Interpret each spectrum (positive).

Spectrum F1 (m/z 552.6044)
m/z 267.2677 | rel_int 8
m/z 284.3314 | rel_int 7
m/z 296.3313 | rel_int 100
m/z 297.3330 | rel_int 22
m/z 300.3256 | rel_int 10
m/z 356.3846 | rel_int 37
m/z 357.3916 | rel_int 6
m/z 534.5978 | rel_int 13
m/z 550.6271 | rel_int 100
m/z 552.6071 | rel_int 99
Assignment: Ion formula probably C37H78NO+. RT = 663 s

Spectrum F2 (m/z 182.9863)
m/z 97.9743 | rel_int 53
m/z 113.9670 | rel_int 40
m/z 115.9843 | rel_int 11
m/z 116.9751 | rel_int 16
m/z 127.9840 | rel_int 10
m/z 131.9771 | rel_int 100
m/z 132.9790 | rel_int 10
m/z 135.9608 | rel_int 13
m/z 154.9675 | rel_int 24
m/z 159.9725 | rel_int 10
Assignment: Reads as inorganic or metal-containing ion. Estimated probability 0.80. RT = 766 s

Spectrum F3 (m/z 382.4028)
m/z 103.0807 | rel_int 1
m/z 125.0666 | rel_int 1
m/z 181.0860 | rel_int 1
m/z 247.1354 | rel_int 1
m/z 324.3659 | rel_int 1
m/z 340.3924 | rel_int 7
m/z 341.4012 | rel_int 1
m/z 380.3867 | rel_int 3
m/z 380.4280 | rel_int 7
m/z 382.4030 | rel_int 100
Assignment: Ion formula probably C25H52NO+. This scan alone may not settle the call. RT = 600 s

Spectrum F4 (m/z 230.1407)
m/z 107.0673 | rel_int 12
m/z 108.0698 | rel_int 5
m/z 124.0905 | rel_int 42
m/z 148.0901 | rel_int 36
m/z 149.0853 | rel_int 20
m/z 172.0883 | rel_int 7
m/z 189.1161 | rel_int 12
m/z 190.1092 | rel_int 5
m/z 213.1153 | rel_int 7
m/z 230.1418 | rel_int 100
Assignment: Ion formula probably C12H16N5+. This spectrum alone may not be enough to confirm it. Some main peaks are unassigned, so the spectrum may be mixed. RT = 738 s

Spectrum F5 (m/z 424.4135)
m/z 324.3607 | rel_int 8
m/z 338.3788 | rel_int 100 | assignment C23H48N+ (C4H6O2 lost)
m/z 339.3817 | rel_int 23
m/z 340.3860 | rel_int 14
m/z 352.4068 | rel_int 8
m/z 354.3763 | rel_int 7 | assignment C23H48NO+ (C4H6O lost)
m/z 364.3918 | rel_int 9
m/z 382.4061 | rel_int 32 | assignment C25H52NO+ (C2H2O lost)
m/z 422.4672 | rel_int 9
m/z 424.4146 | rel_int 16 | assignment C27H54NO2+ precursor
Assignment: Ion formula probably C27H54NO2+. This scan alone may not settle the call. Estimated probability 0.82. RT = 623 s

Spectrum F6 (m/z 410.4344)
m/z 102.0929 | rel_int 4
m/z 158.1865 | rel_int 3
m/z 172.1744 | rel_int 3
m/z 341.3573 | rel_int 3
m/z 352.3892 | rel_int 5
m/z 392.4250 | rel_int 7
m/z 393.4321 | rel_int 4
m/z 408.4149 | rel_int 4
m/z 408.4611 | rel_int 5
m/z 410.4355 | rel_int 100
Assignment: Ion formula probably C27H56NO+. RT = 641 s

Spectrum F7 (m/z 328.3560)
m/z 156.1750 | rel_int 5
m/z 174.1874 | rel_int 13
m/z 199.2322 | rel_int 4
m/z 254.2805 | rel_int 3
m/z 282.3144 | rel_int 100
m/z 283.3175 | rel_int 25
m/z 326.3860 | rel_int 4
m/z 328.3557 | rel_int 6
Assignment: Ion formula probably C21H46NO+. May be an in-source fragment. RT = 604 s

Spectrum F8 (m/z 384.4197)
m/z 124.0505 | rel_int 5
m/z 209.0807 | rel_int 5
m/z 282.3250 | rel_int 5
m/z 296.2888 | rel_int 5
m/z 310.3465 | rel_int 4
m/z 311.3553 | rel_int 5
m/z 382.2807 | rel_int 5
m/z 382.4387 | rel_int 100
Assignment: Ion formula probably C25H54NO+. Some main peaks are unassigned, so the spectrum may be mixed. RT = 667 s

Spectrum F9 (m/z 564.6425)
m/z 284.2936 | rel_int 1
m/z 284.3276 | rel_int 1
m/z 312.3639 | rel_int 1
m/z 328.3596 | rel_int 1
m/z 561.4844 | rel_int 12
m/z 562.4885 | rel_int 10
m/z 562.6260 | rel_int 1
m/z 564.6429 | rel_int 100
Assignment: Composition C39H82N+; not identified further. This scan alone may not settle the call. RT = 649 s

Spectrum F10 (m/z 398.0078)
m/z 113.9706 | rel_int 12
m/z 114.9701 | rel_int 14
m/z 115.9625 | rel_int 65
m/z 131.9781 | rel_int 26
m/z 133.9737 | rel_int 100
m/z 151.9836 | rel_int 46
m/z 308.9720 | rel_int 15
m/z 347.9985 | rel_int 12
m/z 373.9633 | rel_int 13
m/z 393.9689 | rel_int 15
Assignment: Reads as inorganic or metal-containing ion. Estimated probability 0.80. RT = 770 s

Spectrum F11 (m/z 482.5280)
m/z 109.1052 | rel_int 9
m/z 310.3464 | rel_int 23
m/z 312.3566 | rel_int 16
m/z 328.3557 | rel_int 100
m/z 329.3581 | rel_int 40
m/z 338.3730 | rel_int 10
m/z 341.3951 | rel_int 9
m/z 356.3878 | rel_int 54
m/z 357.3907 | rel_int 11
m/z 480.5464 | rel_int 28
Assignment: Composition C32H68NO+; not identified further. This scan alone may not settle the call. RT = 717 s

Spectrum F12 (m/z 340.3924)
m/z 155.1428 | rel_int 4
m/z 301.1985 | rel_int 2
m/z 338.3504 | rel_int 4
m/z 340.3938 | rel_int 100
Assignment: Ion formula probably C23H50N+. This scan alone may not settle the call. RT = 596 s

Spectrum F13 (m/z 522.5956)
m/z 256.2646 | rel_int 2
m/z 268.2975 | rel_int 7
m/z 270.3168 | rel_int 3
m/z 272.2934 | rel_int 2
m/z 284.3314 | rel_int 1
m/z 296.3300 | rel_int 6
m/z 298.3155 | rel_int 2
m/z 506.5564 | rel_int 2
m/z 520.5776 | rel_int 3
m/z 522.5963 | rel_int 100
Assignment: Ion formula probably C36H76N+. RT = 590 s

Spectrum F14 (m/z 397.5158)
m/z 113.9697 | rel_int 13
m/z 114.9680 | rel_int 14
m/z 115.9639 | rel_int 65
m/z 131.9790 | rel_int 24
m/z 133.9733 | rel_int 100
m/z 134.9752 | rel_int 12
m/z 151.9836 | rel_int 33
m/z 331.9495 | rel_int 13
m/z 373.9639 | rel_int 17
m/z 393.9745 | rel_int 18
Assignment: Reads as inorganic or metal-containing ion. Estimated probability 0.80. RT = 772 s

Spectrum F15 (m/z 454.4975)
m/z 282.3119 | rel_int 5
m/z 300.3261 | rel_int 100 | assignment C19H42NO+
m/z 301.3266 | rel_int 26
m/z 452.5143 | rel_int 23
Assignment: Ion formula probably C30H64NO+. Estimated probability 0.81. RT = 715 s

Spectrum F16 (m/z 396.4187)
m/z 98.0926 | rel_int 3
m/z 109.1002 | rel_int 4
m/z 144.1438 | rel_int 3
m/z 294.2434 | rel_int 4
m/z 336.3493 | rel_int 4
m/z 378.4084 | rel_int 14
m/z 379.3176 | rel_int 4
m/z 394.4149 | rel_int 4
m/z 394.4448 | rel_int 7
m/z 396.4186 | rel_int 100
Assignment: Ion formula probably C26H54NO+. RT = 645 s

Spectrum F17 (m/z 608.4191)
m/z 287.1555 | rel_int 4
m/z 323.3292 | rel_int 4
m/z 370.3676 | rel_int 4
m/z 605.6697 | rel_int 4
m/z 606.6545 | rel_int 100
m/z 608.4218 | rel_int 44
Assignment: Ion formula probably C36H60NNaO3P+. Another ion of the same compound would help confirm this. RT = 584 s

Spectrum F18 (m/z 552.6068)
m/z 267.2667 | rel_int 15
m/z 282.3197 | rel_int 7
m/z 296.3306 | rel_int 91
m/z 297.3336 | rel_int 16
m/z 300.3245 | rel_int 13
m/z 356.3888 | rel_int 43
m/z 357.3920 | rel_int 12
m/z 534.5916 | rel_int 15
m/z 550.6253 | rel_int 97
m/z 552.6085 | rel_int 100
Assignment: Ion formula probably C37H78NO+. RT = 629 s

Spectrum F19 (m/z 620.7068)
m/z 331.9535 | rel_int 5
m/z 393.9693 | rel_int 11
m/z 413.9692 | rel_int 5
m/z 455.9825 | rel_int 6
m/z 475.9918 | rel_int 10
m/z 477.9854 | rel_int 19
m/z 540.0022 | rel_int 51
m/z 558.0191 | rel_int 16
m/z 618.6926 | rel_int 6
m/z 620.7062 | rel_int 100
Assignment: Reads as inorganic or metal-containing ion. Estimated probability 0.80. RT = 728 s

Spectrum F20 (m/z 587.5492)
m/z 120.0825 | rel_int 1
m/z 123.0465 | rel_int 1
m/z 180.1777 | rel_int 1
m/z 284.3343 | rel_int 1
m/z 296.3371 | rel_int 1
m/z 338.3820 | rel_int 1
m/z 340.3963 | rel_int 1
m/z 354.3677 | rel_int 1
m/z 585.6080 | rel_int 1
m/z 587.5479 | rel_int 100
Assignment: Composition C36H72N2NaO2+; not identified further. Another ion of the same compound would help confirm this. RT = 683 s

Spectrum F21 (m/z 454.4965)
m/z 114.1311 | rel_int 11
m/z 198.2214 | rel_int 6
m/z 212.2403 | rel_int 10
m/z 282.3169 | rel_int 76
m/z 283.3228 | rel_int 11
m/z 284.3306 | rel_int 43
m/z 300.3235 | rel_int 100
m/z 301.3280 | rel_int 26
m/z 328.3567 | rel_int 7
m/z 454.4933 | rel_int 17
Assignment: Ion formula probably C30H64NO+. This scan alone may not settle the call. RT = 622 s

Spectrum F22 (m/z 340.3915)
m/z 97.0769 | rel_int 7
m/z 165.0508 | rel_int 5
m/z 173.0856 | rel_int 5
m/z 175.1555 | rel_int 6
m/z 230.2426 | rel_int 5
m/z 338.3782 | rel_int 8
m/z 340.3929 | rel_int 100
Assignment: Ion formula probably C23H50N+. This scan alone may not settle the call. RT = 651 s

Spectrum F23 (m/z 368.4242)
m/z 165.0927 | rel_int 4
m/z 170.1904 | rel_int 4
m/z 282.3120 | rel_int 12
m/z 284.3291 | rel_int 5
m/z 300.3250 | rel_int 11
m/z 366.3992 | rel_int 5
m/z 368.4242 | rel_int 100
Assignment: Ion formula probably C25H54N+. RT = 672 s

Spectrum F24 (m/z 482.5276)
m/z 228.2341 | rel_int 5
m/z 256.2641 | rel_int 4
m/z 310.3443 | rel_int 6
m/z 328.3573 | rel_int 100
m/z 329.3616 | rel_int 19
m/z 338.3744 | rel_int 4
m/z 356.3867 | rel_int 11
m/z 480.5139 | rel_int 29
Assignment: Ranked ion formulas (unconfirmed): C32H68NO+ (score 0.62, explains 44%). Top candidate: [M+H]+ of C32H67NO. Under C32H68NO+: peaks explained: 328.3573 C21H46NO+, 228.2341 C14H30NO+. RT = 688 s

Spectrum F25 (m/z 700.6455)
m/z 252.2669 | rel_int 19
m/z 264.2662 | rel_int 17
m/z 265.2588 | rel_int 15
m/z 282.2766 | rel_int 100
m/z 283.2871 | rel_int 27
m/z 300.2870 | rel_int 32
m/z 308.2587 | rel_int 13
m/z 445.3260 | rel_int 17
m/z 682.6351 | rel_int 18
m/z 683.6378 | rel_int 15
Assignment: Composition C42H86NO6+; not identified further. RT = 691 s

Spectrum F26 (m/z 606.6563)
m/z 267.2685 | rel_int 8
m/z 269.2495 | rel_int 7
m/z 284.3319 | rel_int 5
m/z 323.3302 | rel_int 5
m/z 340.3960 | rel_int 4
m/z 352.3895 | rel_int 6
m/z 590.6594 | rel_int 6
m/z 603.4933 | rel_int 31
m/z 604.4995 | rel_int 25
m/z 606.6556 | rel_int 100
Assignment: Reads as siloxane background ion. This scan alone may not settle the call. Estimated probability 0.93. RT = 602 s

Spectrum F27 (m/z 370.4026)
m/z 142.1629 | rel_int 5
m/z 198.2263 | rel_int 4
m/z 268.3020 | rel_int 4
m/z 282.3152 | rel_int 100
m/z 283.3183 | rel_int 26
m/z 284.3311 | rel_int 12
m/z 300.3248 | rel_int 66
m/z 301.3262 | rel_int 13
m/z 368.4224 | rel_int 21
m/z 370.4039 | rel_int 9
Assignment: Ion formula probably C24H52NO+. This scan alone may not settle the call. RT = 681 s

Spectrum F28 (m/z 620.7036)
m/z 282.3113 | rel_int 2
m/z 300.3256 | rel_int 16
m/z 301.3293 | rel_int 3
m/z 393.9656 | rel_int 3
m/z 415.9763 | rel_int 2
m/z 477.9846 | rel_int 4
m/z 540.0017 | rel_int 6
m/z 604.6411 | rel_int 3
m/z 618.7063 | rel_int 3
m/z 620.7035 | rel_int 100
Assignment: Reads as inorganic or metal-containing ion. This scan alone may not settle the call. Estimated probability 0.77. RT = 662 s

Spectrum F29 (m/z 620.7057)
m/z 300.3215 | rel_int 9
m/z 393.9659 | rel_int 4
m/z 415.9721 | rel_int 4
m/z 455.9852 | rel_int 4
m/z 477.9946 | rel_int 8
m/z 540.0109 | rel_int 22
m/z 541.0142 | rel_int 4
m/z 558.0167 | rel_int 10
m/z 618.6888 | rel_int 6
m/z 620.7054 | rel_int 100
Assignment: Reads as inorganic or metal-containing ion. Estimated probability 0.80. RT = 594 s

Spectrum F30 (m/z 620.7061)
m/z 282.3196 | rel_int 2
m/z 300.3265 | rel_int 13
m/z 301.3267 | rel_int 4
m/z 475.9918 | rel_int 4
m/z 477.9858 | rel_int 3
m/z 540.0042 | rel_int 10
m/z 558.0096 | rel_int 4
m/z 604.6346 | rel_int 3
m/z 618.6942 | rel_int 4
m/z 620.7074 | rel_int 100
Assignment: Reads as inorganic or metal-containing ion. This scan alone may not settle the call. Estimated probability 0.77. RT = 630 s

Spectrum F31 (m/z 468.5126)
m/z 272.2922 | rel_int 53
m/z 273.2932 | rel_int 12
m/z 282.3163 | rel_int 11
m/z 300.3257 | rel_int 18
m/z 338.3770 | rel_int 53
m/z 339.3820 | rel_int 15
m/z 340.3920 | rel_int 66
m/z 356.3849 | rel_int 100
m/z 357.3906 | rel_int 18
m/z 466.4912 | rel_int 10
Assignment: Composition C31H66NO+; not identified further. This scan alone may not settle the call. RT = 627 s

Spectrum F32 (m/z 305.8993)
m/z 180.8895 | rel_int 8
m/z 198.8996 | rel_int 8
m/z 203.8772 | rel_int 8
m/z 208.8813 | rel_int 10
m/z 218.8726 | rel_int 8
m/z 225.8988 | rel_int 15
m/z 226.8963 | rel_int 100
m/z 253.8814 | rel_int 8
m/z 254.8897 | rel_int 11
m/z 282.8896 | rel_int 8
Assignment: Ranked ion formulas (unconfirmed): C7H5BrN3O2S2+ (score 0.13, explains 53%). RT = 751 s

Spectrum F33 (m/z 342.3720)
m/z 240.2667 | rel_int 13
m/z 254.2843 | rel_int 100 | assignment C17H36N+ (C5H12O lost)
m/z 255.2884 | rel_int 25
m/z 256.2993 | rel_int 11 | assignment C17H38N+ (C5H10O lost)
m/z 272.2955 | rel_int 60 | assignment C17H38NO+ (C5H10 lost)
m/z 273.2973 | rel_int 10
m/z 282.3176 | rel_int 16 | assignment C19H40N+ (C3H8O lost)
m/z 310.3466 | rel_int 11 | assignment C21H44N+ (CH4O lost)
m/z 340.3900 | rel_int 58
m/z 342.3701 | rel_int 15
Assignment: Ion formula probably C22H48NO+. This spectrum alone may not be enough to confirm it. Estimated probability 0.55. RT = 627 s

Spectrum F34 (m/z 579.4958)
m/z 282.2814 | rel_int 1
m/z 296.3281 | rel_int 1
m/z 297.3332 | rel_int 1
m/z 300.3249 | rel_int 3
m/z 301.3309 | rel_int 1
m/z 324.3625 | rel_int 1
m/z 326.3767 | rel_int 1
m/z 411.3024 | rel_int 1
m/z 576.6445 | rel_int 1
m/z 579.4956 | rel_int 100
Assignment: Composition C34H68NaO5+; not identified further. Another ion of the same compound would help confirm this. RT = 631 s

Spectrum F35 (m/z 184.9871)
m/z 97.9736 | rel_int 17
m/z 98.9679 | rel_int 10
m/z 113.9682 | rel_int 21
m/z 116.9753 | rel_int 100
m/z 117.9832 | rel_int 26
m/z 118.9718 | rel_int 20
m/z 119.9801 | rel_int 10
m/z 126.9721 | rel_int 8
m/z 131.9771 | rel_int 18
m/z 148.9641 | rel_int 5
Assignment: Reads as inorganic or metal-containing ion. Estimated probability 0.80. RT = 746 s

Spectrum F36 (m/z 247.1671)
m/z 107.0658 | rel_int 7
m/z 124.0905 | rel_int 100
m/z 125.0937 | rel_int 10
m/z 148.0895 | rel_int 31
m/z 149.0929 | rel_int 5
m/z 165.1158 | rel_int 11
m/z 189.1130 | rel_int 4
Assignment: Ion formula probably C12H19N6+. Another ion of the same compound would help confirm this. Some main peaks are unassigned, so the spectrum may be mixed. RT = 737 s

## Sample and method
Organism or sample type: Trachymyrmex septentrionalis
MS platform: impact
Sample: extract: dichloromethane-methanol 2:1; treatment: Trichoderma sp. JKS1879
Dataset: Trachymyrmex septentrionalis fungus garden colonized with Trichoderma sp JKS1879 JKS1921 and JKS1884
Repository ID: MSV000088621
